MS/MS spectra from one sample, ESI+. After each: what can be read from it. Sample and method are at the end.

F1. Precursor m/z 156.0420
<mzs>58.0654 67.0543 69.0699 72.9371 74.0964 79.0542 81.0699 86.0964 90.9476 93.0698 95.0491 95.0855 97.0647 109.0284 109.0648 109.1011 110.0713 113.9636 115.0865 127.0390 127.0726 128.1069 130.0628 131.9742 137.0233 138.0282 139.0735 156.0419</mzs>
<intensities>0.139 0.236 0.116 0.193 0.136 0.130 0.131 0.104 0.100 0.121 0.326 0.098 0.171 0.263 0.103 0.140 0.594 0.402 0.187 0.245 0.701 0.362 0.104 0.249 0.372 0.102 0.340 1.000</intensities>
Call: Precursor loses H3PO4 to 58.0654. Low-mass fragments fit 127.0390 C6H7O3+, 109.0284 C6H5O2+, 95.0491 C6H7O+, 79.0542 C6H7+, 58.0654 C3H8N+. Retention time: 0.3 min.

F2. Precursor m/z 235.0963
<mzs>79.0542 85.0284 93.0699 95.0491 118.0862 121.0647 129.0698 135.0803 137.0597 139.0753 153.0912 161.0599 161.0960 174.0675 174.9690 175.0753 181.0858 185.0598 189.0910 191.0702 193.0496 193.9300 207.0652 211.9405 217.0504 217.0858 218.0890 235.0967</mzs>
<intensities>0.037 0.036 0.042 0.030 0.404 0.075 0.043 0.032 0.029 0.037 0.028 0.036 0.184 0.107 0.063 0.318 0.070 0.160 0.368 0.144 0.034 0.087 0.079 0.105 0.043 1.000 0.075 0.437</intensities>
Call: Ion C13H15O4+, likely [M+H]+ of C13H14O4; structure open. Estimated probability 0.84. Retention time: 0.3 min.
Assigned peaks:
235.0967 precursor
217.0858 C13H13O3+ (loss of H2O)
207.0652 C11H11O4+ (loss of C2H4)
191.0702 C11H11O3+ (loss of C2H4O)
189.0910 C12H13O2+ (loss of CH2O2)
185.0598 C12H9O2+ (loss of CH6O2)
181.0858 C10H13O3+ (loss of C3H2O)
175.0753 C11H11O2+ (loss of C2H4O2)
174.0675 C11H10O2+•
161.0960 C11H13O+ (loss of C2H2O3)
129.0698 C10H9+
121.0647 C8H9O+
93.0699 C7H9+

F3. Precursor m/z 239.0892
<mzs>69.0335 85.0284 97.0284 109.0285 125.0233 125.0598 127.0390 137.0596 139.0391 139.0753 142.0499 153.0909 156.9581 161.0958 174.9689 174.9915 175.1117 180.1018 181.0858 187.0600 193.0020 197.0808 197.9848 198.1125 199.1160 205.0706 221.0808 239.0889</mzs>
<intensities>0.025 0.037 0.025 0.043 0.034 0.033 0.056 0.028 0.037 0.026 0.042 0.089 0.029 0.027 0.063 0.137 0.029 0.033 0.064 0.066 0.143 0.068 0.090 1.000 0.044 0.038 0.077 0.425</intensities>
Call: Ion formula probably C10H16NaO5+. This ion alone may not settle the call. Some main peaks are unassigned, so the spectrum may be mixed. Retention time: 0.3 min.

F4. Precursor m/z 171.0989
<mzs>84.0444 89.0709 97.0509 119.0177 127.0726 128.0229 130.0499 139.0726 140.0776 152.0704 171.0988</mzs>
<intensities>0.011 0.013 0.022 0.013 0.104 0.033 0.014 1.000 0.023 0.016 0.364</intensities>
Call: Likely 2-N-(methoxymethyl)-1,3,5-triazine-2,4,6-triamine, COCNc1nc(N)nc(N)n1 (C5H10N6O, [M+H]+). Class: Triazines. Estimated probability 0.73. Retention time: 0.3 min.
Possible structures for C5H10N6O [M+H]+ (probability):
2-N-(methoxymethyl)-1,3,5-triazine-2,4,6-triamine, COCNc1nc(N)nc(N)n1, p=73%
other, p=27%

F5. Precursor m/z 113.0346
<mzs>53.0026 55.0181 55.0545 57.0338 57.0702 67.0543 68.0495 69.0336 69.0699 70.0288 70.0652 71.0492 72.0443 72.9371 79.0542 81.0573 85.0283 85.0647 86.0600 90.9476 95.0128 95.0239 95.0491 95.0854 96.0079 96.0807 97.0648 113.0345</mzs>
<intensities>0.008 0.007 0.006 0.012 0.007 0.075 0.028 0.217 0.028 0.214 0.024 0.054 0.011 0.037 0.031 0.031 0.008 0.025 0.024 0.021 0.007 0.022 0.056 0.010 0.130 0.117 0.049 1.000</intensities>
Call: Ion formula C4H5N2O2+; adduct and structure open. Retention time: 0.3 min.

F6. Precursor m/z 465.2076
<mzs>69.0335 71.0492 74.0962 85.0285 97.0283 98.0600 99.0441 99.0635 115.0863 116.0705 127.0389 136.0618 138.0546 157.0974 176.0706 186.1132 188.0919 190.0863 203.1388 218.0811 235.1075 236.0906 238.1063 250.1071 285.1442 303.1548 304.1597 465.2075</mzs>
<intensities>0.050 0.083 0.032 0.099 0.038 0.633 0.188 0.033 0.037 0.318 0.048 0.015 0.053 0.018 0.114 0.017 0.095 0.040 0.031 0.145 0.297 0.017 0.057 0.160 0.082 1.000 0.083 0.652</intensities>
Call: Tentatively COC1=C(NC(CCC(N)=O)COC2OC(CO)C(O)C(O)C2O)CC(O)(CO)CC1=O or a related isomer (C19H32N2O11, [M+H]+). Estimated probability 0.52. Retention time: 0.3 min.
Possible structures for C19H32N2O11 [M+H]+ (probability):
COC1=C(NC(CCC(N)=O)COC2OC(CO)C(O)C(O)C2O)CC(O)(CO)CC1=O, p=26%
COC1=C(NC(CCC(N)=O)COC2C(CO)OC(O)C(O)C2O)CC(O)(CO)CC1=O, p=13%
other, p=61%
Assigned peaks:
465.2075 precursor
303.1548 C13H23N2O6+
285.1442 C13H21N2O5+
250.1071 C13H16NO4+
235.1075 C12H15N2O3+
218.0811 C12H12NO3+
188.0919 C8H14NO4+
176.0706 C10H10NO2+
138.0546 C7H8NO2+
127.0389 C6H7O3+
116.0705 C5H10NO2+
99.0441 C5H7O2+
98.0600 C5H8NO+
85.0285 C4H5O2+
71.0492 C4H7O+
69.0335 C4H5O+

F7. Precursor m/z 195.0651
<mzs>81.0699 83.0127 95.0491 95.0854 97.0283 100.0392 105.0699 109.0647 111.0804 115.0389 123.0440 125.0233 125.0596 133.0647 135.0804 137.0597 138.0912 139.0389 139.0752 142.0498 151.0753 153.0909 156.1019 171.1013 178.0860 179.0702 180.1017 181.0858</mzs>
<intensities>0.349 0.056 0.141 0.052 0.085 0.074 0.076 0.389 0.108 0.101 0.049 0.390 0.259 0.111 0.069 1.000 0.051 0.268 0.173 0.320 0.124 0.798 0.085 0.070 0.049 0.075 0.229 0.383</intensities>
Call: Ion C10H11O4+, likely [M+H]+ of C10H10O4; structure open. Estimated probability 0.80. Retention time: 0.3 min.
Assigned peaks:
151.0753 C9H11O2+ (loss of CO2)
139.0752 C8H11O2+ (loss of C2O2)
139.0389 C7H7O3+ (loss of C3H4O)
137.0597 C8H9O2+ (loss of C2H2O2)
133.0647 C9H9O+ (loss of CH2O3)
125.0596 C7H9O2+ (loss of C3H2O2)
125.0233 C6H5O3+ (loss of C4H6O)
123.0440 C7H7O2+ (loss of C3H4O2)
115.0389 C5H7O3+ (loss of C5H4O)
111.0804 C7H11O+ (loss of C3O3)
109.0647 C7H9O+ (loss of C3H2O3)
105.0699 C8H9+ (loss of C2H2O4)
97.0283 C5H5O2+ (loss of C5H6O2)
95.0854 C7H11+ (loss of C3O4)
95.0491 C6H7O+
83.0127 C4H3O2+
81.0699 C6H9+

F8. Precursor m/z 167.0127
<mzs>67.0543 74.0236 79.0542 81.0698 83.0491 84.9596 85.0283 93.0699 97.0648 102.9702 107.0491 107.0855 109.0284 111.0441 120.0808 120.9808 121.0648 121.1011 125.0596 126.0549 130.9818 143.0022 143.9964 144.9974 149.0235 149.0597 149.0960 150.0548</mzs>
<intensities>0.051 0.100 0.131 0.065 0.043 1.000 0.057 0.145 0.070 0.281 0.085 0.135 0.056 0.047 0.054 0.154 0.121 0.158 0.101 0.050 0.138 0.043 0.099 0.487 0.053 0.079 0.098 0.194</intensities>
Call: Likely inorganic or metal-containing ion. This scan alone may not settle the call. Estimated probability 0.78. Retention time: 0.3 min.

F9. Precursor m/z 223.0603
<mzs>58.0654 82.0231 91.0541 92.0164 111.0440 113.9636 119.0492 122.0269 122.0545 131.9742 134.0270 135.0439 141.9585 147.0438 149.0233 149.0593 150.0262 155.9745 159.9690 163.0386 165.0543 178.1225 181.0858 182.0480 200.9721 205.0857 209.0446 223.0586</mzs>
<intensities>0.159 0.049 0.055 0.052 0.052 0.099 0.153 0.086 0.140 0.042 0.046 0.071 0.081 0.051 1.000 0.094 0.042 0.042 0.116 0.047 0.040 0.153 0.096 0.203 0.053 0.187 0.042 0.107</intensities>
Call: Ion C11H11O5+, likely [M+H]+ of C11H10O5; structure open. Estimated probability 0.73. Retention time: 0.4 min.
Possible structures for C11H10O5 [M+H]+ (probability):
2-Succinylbenzoate, O=C(O)CCC(=O)c1ccccc1C(=O)O, p=8%
3-(1,3-benzodioxol-5-yl)-2-oxobutanoic acid, CC(C(=O)C(=O)O)c1ccc2c(c1)OCO2, p=4%
3-(1,3-benzodioxol-5-yl)-2-methyl-3-oxopropanoic acid, CC(C(=O)O)C(=O)c1ccc2c(c1)OCO2, p=4%
ethyl 2-(1,3-benzodioxol-5-yl)-2-oxoacetate, CCOC(=O)C(=O)c1ccc2c(c1)OCO2, p=4%
other, p=80%
Assigned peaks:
223.0586 precursor
209.0446 C10H9O5+ (loss of CH2)
163.0386 C9H7O3+ (loss of C2H4O2)
149.0593 C9H9O2+ (loss of C2H2O3)
149.0233 C8H5O3+ (loss of C3H6O2)
147.0438 C9H7O2+ (loss of C2H4O3)
135.0439 C8H7O2+ (loss of C3H4O3)
119.0492 C8H7O+
111.0440 C6H7O2+
91.0541 C7H7+

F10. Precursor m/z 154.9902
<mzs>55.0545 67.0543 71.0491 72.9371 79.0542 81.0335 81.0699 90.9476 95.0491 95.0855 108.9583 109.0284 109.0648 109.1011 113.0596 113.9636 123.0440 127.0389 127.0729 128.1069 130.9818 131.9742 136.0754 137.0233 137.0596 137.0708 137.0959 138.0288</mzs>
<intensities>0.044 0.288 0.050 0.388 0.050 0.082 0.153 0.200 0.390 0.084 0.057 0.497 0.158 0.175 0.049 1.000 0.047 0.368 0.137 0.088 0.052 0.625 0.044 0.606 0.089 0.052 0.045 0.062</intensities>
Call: Probably not a sample metabolite as such: iron adduct ion, FeC4H7N2O+. Estimated probability 0.93. Retention time: 0.4 min.

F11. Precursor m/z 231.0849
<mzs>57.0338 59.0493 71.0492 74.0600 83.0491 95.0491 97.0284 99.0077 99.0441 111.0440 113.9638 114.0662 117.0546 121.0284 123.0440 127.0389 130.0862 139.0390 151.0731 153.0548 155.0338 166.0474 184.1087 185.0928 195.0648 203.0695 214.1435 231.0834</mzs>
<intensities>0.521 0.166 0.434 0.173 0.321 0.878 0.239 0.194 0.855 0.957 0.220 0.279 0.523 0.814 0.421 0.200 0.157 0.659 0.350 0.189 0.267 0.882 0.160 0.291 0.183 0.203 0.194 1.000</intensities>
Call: Precursor loses 2 H2O to 195.0648. Low-mass fragments fit 155.0338 C7H7O4+, 153.0548 C8H9O3+, 139.0390 C7H7O3+, 127.0389 C6H7O3+, 123.0440 C7H7O2+, 117.0546 C5H9O3+, 114.0662 C4H8N3O+, 111.0440 C6H7O2+, 99.0441 C5H7O2+, 99.0077 C4H3O3+, 97.0284 C5H5O2+, 95.0491 C6H7O+, 83.0491 C5H7O+, 74.0600 C3H8NO+, 71.0492 C4H7O+, 59.0493 C3H7O+, 57.0338 C3H5O+. Retention time: 0.4 min.

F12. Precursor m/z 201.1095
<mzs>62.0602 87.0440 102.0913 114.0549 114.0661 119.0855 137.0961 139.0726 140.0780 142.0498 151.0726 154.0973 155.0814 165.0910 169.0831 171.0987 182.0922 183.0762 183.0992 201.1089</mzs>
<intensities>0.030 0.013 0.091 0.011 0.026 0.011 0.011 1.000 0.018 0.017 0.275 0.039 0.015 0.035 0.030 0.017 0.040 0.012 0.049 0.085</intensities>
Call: Ion C6H13N6O2+, likely [M+H]+ of C6H12N6O2; structure open. Estimated probability 0.82. Retention time: 0.4 min.
Possible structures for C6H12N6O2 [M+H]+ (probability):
COCNc1nc(N)nc(NCO)n1, p=24%
other, p=76%
Assigned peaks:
201.1089 precursor
183.0992 C6H11N6O+ (loss of H2O)

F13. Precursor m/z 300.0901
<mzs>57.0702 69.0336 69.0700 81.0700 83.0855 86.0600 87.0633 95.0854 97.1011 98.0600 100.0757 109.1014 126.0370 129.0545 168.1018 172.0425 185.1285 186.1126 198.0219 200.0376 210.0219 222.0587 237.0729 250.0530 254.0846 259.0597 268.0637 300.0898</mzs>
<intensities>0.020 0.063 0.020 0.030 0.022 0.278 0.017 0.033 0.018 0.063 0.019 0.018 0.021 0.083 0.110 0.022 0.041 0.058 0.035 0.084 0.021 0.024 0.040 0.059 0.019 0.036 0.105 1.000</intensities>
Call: Precursor loses CH4O to 268.0637. Ranked ion formulas (unconfirmed): C13H18NO5S+ 0.84. Top candidate: [M+H]+ of C13H17NO5S. Assuming C13H18NO5S+: peaks explained: 268.0637 C12H14NO4S+, 254.0846 C12H16NO3S+, 250.0530 C12H12NO3S+, 222.0587 C11H12NO2S+, 210.0219 C9H8NO3S+, 200.0376 C8H10NO3S+, 198.0219 C8H8NO3S+, 186.1126 C9H16NO3+, 172.0425 C7H10NO2S+, 168.1018 C9H14NO2+, 129.0545 C6H9O3+, 126.0370 C6H8NS+, 109.1014 C8H13+, 100.0757 C5H10NO+, 98.0600 C5H8NO+, 97.1011 C7H13+, 95.0854 C7H11+, 86.0600 C4H8NO+, 83.0855 C6H11+, 81.0700 C6H9+, 69.0700 C5H9+, 69.0336 C4H5O+, 57.0702 C4H9+. Retention time: 0.4 min.

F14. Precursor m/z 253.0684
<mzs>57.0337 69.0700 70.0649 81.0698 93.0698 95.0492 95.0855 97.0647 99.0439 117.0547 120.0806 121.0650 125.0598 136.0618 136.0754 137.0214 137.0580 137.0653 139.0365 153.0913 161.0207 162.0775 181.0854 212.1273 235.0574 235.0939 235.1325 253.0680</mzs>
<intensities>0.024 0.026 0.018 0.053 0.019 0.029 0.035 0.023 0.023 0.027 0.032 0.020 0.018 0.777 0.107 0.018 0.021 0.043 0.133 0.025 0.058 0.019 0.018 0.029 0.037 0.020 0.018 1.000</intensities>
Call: Ion formula C10H14NaO6+; adduct and structure open. This scan alone may not settle the call. Retention time: 0.4 min.

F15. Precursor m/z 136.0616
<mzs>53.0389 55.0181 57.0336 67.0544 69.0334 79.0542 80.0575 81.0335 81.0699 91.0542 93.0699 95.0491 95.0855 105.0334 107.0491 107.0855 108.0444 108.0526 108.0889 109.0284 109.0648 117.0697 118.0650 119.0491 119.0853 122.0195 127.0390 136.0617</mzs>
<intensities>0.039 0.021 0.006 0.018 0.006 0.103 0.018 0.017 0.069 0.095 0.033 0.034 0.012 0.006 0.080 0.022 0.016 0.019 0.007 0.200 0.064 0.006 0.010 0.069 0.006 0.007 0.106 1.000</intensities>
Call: Ion formula probably C5H6N5+. Retention time: 0.4 min.

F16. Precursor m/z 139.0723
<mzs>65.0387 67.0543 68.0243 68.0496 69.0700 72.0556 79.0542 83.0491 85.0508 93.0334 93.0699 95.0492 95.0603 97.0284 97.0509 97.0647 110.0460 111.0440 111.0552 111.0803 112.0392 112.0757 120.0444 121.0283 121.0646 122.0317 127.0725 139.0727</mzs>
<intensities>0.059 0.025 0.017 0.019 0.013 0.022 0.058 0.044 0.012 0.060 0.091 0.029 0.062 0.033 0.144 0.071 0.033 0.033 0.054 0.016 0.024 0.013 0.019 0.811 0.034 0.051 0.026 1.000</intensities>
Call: Ion formula probably C4H7N6+. This scan alone may not settle the call. Retention time: 0.4 min.

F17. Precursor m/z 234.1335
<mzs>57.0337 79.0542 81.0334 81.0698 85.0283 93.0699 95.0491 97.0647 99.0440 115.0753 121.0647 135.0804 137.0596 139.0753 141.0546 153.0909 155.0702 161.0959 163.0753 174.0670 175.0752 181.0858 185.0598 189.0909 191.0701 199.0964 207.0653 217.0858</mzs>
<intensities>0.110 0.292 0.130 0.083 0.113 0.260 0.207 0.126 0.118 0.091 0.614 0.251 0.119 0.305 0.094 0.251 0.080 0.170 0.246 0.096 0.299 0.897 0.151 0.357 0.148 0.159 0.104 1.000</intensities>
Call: Ion C10H20NO5+, likely [M+NH4]+ of C10H16O5; structure open. Estimated probability 0.99. Retention time: 0.4 min.
Assigned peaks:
199.0964 C10H15O4+ (loss of H2O + NH3)
181.0858 C10H13O3+ (loss of 2 H2O + NH3)
163.0753 C10H11O2+ (loss of H9NO3)
155.0702 C8H11O3+ (loss of C2H9NO2)
153.0909 C9H13O2+ (loss of CH7NO3)
141.0546 C7H9O3+ (loss of C3H11NO2)
139.0753 C8H11O2+ (loss of C2H9NO3)
137.0596 C8H9O2+ (loss of C2H11NO3)
135.0804 C9H11O+ (loss of CH9NO4)
121.0647 C8H9O+
115.0753 C6H11O2+
99.0440 C5H7O2+
97.0647 C6H9O+
95.0491 C6H7O+
93.0699 C7H9+
85.0283 C4H5O2+
81.0698 C6H9+
81.0334 C5H5O+
79.0542 C6H7+
57.0337 C3H5O+

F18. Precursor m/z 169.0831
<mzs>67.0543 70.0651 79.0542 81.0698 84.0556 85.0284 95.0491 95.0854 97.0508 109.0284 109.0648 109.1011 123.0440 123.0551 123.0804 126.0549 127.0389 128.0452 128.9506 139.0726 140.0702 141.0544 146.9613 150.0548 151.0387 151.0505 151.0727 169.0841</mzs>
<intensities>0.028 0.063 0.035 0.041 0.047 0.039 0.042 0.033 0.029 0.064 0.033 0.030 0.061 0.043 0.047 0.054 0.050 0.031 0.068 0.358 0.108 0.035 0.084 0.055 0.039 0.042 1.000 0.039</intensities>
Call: Ion formula probably C5H9N6O+. This ion alone may not settle the call. Estimated probability 0.82. Retention time: 0.5 min.
Assigned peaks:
169.0841 precursor
84.0556 C3H6N3+ (loss of C2H3N3O)

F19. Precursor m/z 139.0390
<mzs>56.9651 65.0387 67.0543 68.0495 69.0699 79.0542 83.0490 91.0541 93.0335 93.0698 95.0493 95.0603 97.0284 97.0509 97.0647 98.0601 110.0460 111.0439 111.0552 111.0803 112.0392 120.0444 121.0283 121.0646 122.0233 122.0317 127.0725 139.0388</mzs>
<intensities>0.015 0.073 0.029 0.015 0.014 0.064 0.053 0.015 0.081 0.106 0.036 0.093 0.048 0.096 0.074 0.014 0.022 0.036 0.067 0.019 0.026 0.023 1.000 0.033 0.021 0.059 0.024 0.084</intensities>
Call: Ion C7H7O3+, likely [M+H]+ of C7H6O3; structure open. Estimated probability 0.75. Retention time: 0.5 min.
Possible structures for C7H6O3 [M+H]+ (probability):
3-(furan-2-yl)prop-2-enoic acid, O=C(O)C=Cc1ccco1, p=13%
5-(2-oxopropylidene)furan-2-one, CC(=O)C=C1C=CC(=O)O1, p=5%
other, p=82%
Assigned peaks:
139.0388 precursor
121.0283 C7H5O2+ (loss of H2O)
97.0284 C5H5O2+ (loss of C2H2O)
93.0335 C6H5O+ (loss of CH2O2)
83.0490 C5H7O+ (loss of C2O2)
65.0387 C5H5+ (loss of C2H2O3)

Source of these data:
Organism: Alternaria
Instrument: Q Exactive
Extract: ethyl acetate
Material: fungal culture extract
Method: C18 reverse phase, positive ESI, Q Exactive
Time: 3 weeks
Title: Chemical and Genetic Fungal Diversity
Keywords: LCMS, ALTERNARIA
MassIVE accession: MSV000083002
